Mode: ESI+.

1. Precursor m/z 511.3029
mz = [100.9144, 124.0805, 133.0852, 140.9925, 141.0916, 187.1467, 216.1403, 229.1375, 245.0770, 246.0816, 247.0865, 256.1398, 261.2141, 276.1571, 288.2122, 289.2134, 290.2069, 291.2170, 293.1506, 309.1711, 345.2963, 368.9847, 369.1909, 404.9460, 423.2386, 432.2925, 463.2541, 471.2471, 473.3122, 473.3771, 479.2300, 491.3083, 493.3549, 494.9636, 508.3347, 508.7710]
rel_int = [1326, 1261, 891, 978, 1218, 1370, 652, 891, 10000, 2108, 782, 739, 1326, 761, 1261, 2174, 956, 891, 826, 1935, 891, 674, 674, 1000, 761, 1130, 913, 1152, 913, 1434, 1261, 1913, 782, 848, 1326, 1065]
Peaks explained: 309.1711 C17H25O5+, 293.1506 C18H22NaO2+, 291.2170 C15H31O5+, 245.0770 C12H14NaO4+, 141.0916 C8H13O2+. Tentative composition C29H44NaO6+. Eluted at 410 s.

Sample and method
Source given for the study: Homo sapiens
Mass spectrometer: maXis
Method: UPLC-Q-TOF maXis positive mode
Material: personal beauty product
Study: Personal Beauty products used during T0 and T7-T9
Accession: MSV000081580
